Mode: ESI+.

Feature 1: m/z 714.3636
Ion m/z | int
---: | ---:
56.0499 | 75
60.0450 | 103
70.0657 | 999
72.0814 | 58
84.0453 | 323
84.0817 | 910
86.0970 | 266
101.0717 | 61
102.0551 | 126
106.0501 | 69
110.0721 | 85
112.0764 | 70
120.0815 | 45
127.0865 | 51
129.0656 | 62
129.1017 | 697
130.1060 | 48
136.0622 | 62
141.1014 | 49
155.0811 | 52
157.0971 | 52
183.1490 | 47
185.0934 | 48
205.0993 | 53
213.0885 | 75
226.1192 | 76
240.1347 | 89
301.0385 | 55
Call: Low-mass fragments fit 129.0656 C5H9N2O2+, 112.0764 C6H10NO+, 106.0501 C3H8NO3+, 102.0551 C4H8NO2+, 101.0717 C4H9N2O+, 86.0970 C5H12N+, 72.0814 C4H10N+, 70.0657 C4H8N+, 60.0450 C2H6NO+, 56.0499 C3H6N+. Commonly read as 86.0970 (leucine or isoleucine immonium), 70.0657 (proline immonium), though other structures fit.

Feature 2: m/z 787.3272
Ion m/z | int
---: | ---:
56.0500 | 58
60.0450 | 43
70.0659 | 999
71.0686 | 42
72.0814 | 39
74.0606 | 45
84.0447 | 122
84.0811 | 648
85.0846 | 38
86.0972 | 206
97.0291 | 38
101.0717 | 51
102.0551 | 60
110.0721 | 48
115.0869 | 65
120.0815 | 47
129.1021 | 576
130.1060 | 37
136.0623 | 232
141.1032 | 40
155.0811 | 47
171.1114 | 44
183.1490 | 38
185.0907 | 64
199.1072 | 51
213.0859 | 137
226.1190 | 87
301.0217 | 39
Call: Low-mass fragments fit 115.0869 C5H11N2O+, 102.0551 C4H8NO2+, 101.0717 C4H9N2O+, 86.0972 C5H12N+, 84.0811 C5H10N+, 84.0447 C4H6NO+, 70.0659 C4H8N+, 56.0500 C3H6N+. Commonly read as 86.0972 (leucine or isoleucine immonium), 84.0811 (lysine or pipecolate immonium), 70.0659 (proline immonium), though other structures fit.

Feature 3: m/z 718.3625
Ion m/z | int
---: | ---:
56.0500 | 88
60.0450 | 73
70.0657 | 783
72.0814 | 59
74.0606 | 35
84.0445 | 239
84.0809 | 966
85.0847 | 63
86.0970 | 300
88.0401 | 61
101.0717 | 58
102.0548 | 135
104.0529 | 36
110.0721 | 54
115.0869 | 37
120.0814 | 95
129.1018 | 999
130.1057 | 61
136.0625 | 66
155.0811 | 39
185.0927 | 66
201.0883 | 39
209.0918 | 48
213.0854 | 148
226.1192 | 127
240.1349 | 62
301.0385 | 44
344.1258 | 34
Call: Ion formula probably C30H52N7O13+. This spectrum alone may not be enough to confirm it.
Peak assignments: 56.0500 C3H6N+; 60.0450 C2H6NO+; 70.0657 C4H8N+; 72.0814 C4H10N+; 84.0445 C4H6NO+; 84.0809 C5H10N+; 86.0970 C5H12N+; 88.0401 C3H6NO2+; 101.0717 C4H9N2O+; 102.0548 C4H8NO2+; 110.0721 C5H8N3+; 136.0625 C5H6N5+; 185.0927 C8H13N2O3+; 209.0918 C10H13N2O3+; 226.1192 C10H16N3O3+; 240.1349 C11H18N3O3+

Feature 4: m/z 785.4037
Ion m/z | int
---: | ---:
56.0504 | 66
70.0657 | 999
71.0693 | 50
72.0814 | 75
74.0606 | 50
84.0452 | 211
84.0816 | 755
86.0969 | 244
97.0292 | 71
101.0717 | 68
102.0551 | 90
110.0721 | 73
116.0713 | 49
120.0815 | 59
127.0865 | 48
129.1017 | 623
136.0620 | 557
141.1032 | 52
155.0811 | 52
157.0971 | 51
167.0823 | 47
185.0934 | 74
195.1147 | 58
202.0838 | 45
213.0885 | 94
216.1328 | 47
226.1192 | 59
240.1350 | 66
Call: Low-mass fragments fit 136.0620 C5H6N5+, 102.0551 C4H8NO2+, 101.0717 C4H9N2O+, 97.0292 C5H5O2+, 86.0969 C5H12N+, 84.0816 C5H10N+, 84.0452 C4H6NO+, 72.0814 C4H10N+, 70.0657 C4H8N+. Commonly read as 136.0620 (protonated adenine), 86.0969 (leucine or isoleucine immonium), 84.0816 (lysine or pipecolate immonium), though other structures fit.

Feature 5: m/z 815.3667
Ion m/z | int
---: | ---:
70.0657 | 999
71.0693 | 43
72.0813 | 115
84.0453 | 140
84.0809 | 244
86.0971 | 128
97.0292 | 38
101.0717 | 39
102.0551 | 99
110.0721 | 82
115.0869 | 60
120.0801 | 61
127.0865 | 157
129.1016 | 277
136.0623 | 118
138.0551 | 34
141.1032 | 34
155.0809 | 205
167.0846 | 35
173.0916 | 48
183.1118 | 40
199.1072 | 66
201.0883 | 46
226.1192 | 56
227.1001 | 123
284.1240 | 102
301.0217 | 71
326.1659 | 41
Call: Low-mass fragments fit 115.0869 C5H11N2O+, 102.0551 C4H8NO2+, 86.0971 C5H12N+, 84.0809 C5H10N+, 72.0813 C4H10N+, 70.0657 C4H8N+. Commonly read as 84.0809 (lysine or pipecolate immonium), 70.0657 (proline immonium), though other structures fit.

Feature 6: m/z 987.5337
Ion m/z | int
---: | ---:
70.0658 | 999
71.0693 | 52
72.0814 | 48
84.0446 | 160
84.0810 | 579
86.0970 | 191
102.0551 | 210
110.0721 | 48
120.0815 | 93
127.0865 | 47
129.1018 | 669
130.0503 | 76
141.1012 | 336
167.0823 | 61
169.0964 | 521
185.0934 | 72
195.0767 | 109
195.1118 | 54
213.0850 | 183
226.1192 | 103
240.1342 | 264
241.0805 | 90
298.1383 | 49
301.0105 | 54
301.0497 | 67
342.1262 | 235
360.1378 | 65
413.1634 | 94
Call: Low-mass fragments fit 130.0503 C5H8NO3+, 102.0551 C4H8NO2+, 86.0970 C5H12N+, 84.0810 C5H10N+, 84.0446 C4H6NO+, 70.0658 C4H8N+. Commonly read as 86.0970 (leucine or isoleucine immonium), 84.0810 (lysine or pipecolate immonium), 84.0446 (glutamate or glutamine fragment), though other structures fit.

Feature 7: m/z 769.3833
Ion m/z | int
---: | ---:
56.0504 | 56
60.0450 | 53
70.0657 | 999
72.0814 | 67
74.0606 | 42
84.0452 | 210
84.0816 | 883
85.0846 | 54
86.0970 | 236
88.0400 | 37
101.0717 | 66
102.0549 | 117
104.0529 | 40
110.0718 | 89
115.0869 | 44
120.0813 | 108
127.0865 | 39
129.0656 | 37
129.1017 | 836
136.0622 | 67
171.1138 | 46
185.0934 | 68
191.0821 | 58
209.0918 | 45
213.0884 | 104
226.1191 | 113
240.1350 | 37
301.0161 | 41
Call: Low-mass fragments fit 102.0549 C4H8NO2+, 101.0717 C4H9N2O+, 86.0970 C5H12N+, 84.0816 C5H10N+, 84.0452 C4H6NO+, 72.0814 C4H10N+, 70.0657 C4H8N+, 60.0450 C2H6NO+. Commonly read as 86.0970 (leucine or isoleucine immonium), 84.0816 (lysine or pipecolate immonium), 84.0452 (glutamate or glutamine fragment), though other structures fit.

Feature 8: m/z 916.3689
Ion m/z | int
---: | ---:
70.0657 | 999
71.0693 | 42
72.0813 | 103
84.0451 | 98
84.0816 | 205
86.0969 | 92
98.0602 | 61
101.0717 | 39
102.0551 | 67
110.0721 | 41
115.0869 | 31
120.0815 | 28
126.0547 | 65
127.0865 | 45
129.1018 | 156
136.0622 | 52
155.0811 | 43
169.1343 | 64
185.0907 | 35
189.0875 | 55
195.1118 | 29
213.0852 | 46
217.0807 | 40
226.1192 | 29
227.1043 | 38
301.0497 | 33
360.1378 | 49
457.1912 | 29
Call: Low-mass fragments fit 169.1343 C9H17N2O+, 102.0551 C4H8NO2+, 98.0602 C5H8NO+, 86.0969 C5H12N+, 84.0451 C4H6NO+, 72.0813 C4H10N+, 70.0657 C4H8N+. Commonly read as 70.0657 (proline immonium), though other structures fit.

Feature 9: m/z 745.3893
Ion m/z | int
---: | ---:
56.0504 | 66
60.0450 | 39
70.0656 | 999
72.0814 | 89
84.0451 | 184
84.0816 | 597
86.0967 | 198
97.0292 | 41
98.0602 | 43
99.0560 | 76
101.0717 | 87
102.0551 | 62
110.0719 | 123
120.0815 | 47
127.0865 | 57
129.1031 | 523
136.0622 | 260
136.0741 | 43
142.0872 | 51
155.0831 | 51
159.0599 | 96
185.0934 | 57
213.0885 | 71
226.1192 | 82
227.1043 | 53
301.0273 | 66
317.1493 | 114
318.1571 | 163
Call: Low-mass fragments fit 102.0551 C4H8NO2+, 101.0717 C4H9N2O+, 99.0560 C4H7N2O+, 86.0967 C5H12N+, 84.0816 C5H10N+, 84.0451 C4H6NO+, 72.0814 C4H10N+, 70.0656 C4H8N+. Commonly read as 86.0967 (leucine or isoleucine immonium), 84.0816 (lysine or pipecolate immonium), 84.0451 (glutamate or glutamine fragment), though other structures fit.

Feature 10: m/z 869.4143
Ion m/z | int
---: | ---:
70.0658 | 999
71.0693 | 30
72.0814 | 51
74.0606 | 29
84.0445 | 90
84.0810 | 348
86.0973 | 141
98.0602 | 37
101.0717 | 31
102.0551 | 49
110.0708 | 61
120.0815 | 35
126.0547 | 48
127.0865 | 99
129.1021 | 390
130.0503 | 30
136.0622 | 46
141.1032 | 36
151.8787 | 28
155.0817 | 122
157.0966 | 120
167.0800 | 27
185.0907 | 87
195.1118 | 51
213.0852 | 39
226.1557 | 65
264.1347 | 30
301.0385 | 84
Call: Low-mass fragments fit 155.0817 C7H11N2O2+, 110.0708 C5H8N3+, 86.0973 C5H12N+, 84.0810 C5H10N+, 84.0445 C4H6NO+, 72.0814 C4H10N+, 70.0658 C4H8N+. Commonly read as 84.0810 (lysine or pipecolate immonium), 70.0658 (proline immonium), though other structures fit.

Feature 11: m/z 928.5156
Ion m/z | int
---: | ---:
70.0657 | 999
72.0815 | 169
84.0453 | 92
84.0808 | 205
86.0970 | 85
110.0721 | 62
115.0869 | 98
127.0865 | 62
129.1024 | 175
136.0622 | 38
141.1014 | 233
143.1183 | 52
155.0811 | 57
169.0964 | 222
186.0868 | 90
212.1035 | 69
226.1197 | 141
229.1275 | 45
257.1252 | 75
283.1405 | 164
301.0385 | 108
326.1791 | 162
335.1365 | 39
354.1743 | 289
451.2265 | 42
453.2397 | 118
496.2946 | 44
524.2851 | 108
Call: Low-mass fragments fit 143.1183 C7H15N2O+, 115.0869 C5H11N2O+, 86.0970 C5H12N+, 84.0808 C5H10N+, 72.0815 C4H10N+, 70.0657 C4H8N+. Commonly read as 84.0808 (lysine or pipecolate immonium), 70.0657 (proline immonium), though other structures fit.

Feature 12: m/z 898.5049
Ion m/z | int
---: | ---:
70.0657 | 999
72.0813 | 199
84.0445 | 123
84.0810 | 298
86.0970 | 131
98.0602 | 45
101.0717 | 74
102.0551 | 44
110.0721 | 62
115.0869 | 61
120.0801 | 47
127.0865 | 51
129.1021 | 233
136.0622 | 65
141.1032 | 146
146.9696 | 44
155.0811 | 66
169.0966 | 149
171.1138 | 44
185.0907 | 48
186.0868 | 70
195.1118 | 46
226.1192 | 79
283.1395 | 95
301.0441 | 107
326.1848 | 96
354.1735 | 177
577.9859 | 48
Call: Low-mass fragments fit 115.0869 C5H11N2O+, 101.0717 C4H9N2O+, 86.0970 C5H12N+, 84.0810 C5H10N+, 84.0445 C4H6NO+, 72.0813 C4H10N+, 70.0657 C4H8N+. Commonly read as 84.0810 (lysine or pipecolate immonium), 70.0657 (proline immonium), though other structures fit.

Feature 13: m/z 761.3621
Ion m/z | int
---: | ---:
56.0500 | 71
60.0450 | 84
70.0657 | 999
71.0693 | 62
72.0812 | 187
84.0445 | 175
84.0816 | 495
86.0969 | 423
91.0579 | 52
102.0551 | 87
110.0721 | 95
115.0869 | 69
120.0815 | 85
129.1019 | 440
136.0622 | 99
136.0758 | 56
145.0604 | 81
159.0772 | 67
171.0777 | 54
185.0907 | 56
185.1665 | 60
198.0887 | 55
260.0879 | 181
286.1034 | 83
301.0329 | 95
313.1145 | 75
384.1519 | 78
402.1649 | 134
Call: Low-mass fragments fit 145.0604 C5H9N2O3+, 136.0758 C8H10NO+, 115.0869 C5H11N2O+, 102.0551 C4H8NO2+, 86.0969 C5H12N+, 84.0445 C4H6NO+, 72.0812 C4H10N+, 70.0657 C4H8N+, 60.0450 C2H6NO+, 56.0500 C3H6N+. Commonly read as 86.0969 (leucine or isoleucine immonium), 84.0445 (glutamate or glutamine fragment), 70.0657 (proline immonium), though other structures fit.

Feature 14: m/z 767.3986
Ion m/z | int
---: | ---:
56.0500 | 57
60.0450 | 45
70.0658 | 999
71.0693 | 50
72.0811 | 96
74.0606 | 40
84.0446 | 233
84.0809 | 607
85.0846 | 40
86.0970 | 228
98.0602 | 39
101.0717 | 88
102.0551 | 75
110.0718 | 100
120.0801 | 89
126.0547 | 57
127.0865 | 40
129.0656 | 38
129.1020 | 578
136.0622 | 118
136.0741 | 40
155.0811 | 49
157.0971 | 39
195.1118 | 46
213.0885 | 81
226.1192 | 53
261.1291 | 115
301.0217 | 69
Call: Low-mass fragments fit 102.0551 C4H8NO2+, 101.0717 C4H9N2O+, 86.0970 C5H12N+, 84.0809 C5H10N+, 84.0446 C4H6NO+, 72.0811 C4H10N+, 70.0658 C4H8N+, 56.0500 C3H6N+. Commonly read as 86.0970 (leucine or isoleucine immonium), 84.0809 (lysine or pipecolate immonium), 84.0446 (glutamate or glutamine fragment), though other structures fit.

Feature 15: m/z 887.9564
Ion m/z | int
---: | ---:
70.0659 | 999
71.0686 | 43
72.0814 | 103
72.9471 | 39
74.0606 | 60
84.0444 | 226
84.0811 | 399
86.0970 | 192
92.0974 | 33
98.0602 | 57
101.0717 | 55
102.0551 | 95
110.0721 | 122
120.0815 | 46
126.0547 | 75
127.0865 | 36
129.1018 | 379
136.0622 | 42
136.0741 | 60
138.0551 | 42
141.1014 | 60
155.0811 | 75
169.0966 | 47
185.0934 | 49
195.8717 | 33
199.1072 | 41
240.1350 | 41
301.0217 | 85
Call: Low-mass fragments fit 102.0551 C4H8NO2+, 101.0717 C4H9N2O+, 98.0602 C5H8NO+, 86.0970 C5H12N+, 84.0811 C5H10N+, 84.0444 C4H6NO+, 74.0606 C3H8NO+, 72.0814 C4H10N+, 70.0659 C4H8N+. Commonly read as 86.0970 (leucine or isoleucine immonium), 84.0811 (lysine or pipecolate immonium), 84.0444 (glutamate or glutamine fragment), though other structures fit.

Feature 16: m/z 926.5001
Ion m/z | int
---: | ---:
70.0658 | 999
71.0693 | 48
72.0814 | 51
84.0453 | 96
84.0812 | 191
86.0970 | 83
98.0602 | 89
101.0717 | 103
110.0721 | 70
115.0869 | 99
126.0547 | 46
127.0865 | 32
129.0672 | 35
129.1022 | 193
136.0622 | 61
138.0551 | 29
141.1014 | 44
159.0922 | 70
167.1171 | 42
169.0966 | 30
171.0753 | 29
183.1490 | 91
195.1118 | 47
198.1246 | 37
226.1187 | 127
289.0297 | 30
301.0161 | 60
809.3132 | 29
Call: Ion formula probably C50H68N7O10+.
Peak assignments: 70.0658 C4H8N+; 72.0814 C4H10N+; 84.0453 C4H6NO+; 84.0812 C5H10N+; 86.0970 C5H12N+; 98.0602 C5H8NO+; 101.0717 C4H9N2O+; 110.0721 C5H8N3+; 115.0869 C5H11N2O+; 126.0547 C6H8NO2+; 136.0622 C5H6N5+; 159.0922 C10H11N2+; 183.1490 C10H19N2O+; 226.1187 C10H16N3O3+; 301.0161 C7H5N6O8+

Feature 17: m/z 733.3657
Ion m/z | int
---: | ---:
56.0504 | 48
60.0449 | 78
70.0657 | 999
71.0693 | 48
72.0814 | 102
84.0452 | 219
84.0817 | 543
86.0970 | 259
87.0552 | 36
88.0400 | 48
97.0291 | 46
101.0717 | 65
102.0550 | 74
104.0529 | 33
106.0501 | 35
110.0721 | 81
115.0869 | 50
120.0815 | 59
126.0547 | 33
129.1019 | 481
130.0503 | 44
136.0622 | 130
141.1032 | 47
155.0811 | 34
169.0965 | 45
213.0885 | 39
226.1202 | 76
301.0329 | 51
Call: Low-mass fragments fit 115.0869 C5H11N2O+, 102.0550 C4H8NO2+, 101.0717 C4H9N2O+, 86.0970 C5H12N+, 84.0452 C4H6NO+, 72.0814 C4H10N+, 70.0657 C4H8N+, 60.0449 C2H6NO+. Commonly read as 86.0970 (leucine or isoleucine immonium), 84.0452 (glutamate or glutamine fragment), 70.0657 (proline immonium), though other structures fit.

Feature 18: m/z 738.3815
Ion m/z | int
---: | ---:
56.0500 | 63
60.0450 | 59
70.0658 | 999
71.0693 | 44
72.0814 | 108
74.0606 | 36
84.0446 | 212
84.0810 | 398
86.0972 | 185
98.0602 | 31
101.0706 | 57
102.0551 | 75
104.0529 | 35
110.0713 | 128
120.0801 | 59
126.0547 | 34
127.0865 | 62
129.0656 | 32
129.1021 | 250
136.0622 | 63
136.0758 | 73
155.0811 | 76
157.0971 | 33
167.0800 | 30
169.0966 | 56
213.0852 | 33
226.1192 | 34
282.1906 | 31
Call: Low-mass fragments fit 136.0758 C8H10NO+, 110.0713 C5H8N3+, 102.0551 C4H8NO2+, 101.0706 C4H9N2O+, 86.0972 C5H12N+, 84.0810 C5H10N+, 84.0446 C4H6NO+, 72.0814 C4H10N+, 70.0658 C4H8N+, 60.0450 C2H6NO+, 56.0500 C3H6N+. Commonly read as 86.0972 (leucine or isoleucine immonium), 84.0810 (lysine or pipecolate immonium), 84.0446 (glutamate or glutamine fragment), though other structures fit.

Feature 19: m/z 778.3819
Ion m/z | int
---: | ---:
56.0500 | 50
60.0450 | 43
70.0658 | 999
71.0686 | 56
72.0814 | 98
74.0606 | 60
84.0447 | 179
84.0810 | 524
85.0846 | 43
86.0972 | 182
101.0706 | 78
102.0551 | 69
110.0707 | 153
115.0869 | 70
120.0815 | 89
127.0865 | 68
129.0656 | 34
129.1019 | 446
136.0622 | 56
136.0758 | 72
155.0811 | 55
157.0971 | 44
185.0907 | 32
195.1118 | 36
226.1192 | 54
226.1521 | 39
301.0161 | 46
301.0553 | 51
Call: Low-mass fragments fit 136.0758 C8H10NO+, 115.0869 C5H11N2O+, 110.0707 C5H8N3+, 102.0551 C4H8NO2+, 101.0706 C4H9N2O+, 86.0972 C5H12N+, 84.0810 C5H10N+, 84.0447 C4H6NO+, 74.0606 C3H8NO+, 72.0814 C4H10N+, 70.0658 C4H8N+. Commonly read as 110.0707 (histidine immonium), 86.0972 (leucine or isoleucine immonium), 84.0810 (lysine or pipecolate immonium), though other structures fit.

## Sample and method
Organism listed for the study: Rattus norvegicus
MS platform: Thermo Q Exactive HF-X Orbitrap
Preparation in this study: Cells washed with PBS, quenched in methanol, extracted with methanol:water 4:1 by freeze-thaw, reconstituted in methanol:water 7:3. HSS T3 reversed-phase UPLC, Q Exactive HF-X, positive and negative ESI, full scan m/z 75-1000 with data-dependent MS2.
Method: positive ion mode, reversed phase HSS T3
This injection: material: Rat H9C2 cell line; chromatography: Reversed phase; ACQUITY UPLC HSS T3 (100 x 2.1mm,1.8um)
Data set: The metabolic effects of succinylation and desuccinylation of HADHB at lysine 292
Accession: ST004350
